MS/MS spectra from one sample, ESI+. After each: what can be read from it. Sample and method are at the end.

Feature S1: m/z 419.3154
Major: 43.0550 [C3H7+] 57.0704 [C4H9+] 71.0858 [C5H11+] 85.1013 [C6H13+] 149.0218 | Moderate: 64.9771 127.1479 [C9H19+] 223.0616 282.7992 283.2243 343.8604 | Minor: 239.9369 283.8484 325.8112 419.3166 [C26H43O4+ precursor]
Interpretation: Ion formula probably C26H43O4+. The call may need more than this one scan. Confidence 0.73.

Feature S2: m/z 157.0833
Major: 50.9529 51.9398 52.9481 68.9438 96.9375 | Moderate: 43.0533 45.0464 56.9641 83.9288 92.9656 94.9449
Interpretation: Reads as inorganic or metal-containing ion. Confidence 0.80.

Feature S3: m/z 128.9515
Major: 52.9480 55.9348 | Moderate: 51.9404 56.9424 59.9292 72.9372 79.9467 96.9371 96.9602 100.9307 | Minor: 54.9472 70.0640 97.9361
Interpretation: Reads as inorganic or metal-containing ion. Confidence 0.80.

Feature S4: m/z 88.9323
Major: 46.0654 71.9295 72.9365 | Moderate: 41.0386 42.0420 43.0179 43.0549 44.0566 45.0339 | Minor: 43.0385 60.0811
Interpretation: Probably not a sample metabolite as such: iron adduct ion, FeHO2+. Confidence 0.97.

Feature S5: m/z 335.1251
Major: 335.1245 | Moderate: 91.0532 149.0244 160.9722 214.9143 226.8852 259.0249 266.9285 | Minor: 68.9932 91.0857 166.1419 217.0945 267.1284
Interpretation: Ion formula probably C19H20NaO4+.

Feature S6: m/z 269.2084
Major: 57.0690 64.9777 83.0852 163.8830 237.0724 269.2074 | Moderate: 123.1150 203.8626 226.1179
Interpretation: Ion formula probably C14H30NaO3+.

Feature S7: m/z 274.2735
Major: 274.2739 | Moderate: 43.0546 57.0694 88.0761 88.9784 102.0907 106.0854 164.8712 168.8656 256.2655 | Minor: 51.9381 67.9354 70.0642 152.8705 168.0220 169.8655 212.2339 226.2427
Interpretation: Tentatively Lauryldiethanolamine, CCCCCCCCCCCCN(CCO)CCO or a related isomer (C16H35NO2, [M+H]+).

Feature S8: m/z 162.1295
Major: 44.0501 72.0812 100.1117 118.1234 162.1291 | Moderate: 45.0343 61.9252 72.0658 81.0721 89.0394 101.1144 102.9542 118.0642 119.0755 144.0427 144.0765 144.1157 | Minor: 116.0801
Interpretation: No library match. No formula scored well. Small ions: 100.1117 C6H14N+, 44.0501 C2H6N+.

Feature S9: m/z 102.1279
Major: 46.0656 [C2H8N+ loss of C4H8] 58.0653 [C3H8N+ loss of C3H8] 74.0969 [C4H12N+ loss of C2H4] 102.1278 [C6H16N+ precursor] | Moderate: 41.0392 [C3H5+ loss of C3H11N] 44.0494 [C2H6N+ loss of C4H10] 72.0815 [C4H10N+ loss of C2H6] | Minor: 46.0289 55.9581 73.9373
Interpretation: Likely Triethylamine, CCN(CC)CC (C6H15N, [M+H]+). Confidence 0.80.
Possible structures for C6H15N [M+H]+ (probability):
- 80% Triethylamine, CCN(CC)CC
- 20% not listed

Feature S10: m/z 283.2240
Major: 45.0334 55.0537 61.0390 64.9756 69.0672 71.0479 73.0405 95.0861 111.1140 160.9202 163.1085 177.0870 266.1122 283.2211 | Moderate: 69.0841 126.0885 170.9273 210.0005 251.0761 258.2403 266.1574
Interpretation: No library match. No formula scored well. Small ions: 55.0537 C4H7+, 45.0334 C2H5O+.

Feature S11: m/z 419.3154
Major: 57.0695 [C4H9+] 71.0848 [C5H11+] 149.0228 [C8H5O3+] | Moderate: 43.0535 [C3H7+] 85.1004 [C6H13+] 90.9755 136.0486 150.0227 176.0986 237.0740 237.1033 238.0740 280.8110 283.9505 349.9170 | Minor: 57.9584 108.0422 274.1691 282.9113
Interpretation: Tentatively Diisononyl phthalate, CC(C)CCCCCCOC(=O)c1ccccc1C(=O)OCCCCCCC(C)C or a related isomer (C26H42O4, [M+H]+). Class: Benzene and substituted derivatives. Confidence 0.67.
Possible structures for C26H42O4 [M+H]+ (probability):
- 67% Diisononyl phthalate, CC(C)CCCCCCOC(=O)c1ccccc1C(=O)OCCCCCCC(C)C
- 8% Bis(3,5,5-trimethylhexyl) phthalate, CC(CCOC(=O)c1ccccc1C(=O)OCCC(C)CC(C)(C)C)CC(C)(C)C
- 25% not listed

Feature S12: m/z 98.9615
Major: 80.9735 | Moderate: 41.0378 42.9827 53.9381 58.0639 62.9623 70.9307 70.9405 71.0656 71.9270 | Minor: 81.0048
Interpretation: Reads as inorganic or metal-containing ion. Confidence 0.80.

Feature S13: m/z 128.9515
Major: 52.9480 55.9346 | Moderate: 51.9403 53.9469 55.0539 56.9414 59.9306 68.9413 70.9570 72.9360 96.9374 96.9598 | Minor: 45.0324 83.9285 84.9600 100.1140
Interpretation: Reads as inorganic or metal-containing ion. Confidence 0.80.

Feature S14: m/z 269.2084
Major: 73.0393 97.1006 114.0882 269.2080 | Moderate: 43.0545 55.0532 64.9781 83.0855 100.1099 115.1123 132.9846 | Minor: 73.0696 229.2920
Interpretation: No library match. No formula scored well. Small ions: 43.0545 C3H7+.

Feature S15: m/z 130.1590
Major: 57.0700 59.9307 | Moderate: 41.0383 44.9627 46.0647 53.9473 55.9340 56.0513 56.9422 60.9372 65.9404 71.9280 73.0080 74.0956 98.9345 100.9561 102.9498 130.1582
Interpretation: Ion formula C8H20N+; adduct and structure open. Much of the strong signal is not assigned to this ion.

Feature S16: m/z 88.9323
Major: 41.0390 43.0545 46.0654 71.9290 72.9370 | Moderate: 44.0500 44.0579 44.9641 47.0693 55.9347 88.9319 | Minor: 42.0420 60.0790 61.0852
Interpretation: Probably not a sample metabolite as such: iron adduct ion, FeHO2+. Confidence 0.97.

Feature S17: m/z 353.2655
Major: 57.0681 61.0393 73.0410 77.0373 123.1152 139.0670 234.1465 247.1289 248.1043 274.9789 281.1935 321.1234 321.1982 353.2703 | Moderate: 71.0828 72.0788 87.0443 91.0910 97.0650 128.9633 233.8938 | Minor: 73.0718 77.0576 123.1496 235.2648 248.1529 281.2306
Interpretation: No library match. No formula scored well. Small ions: 97.0650 C6H9O+, 87.0443 C4H7O2+.

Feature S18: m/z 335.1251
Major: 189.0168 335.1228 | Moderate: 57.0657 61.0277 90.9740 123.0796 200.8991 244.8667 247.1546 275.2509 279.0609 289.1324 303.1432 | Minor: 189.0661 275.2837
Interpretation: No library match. No formula scored well. Losses from the precursor: C4H8 to 279.0609. Small ions: 61.0277 C2H5O2+.

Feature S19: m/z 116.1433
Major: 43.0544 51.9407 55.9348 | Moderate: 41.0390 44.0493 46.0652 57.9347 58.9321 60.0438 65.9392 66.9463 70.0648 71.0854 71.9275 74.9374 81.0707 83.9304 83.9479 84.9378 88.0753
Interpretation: Ion C7H18N+, likely [M+H]+ of C7H17N; structure open. Much of the strong signal is not assigned to this ion.

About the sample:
Organism: Homo sapiens
Instrument: 6545 Q-TOF LC/MS
Title: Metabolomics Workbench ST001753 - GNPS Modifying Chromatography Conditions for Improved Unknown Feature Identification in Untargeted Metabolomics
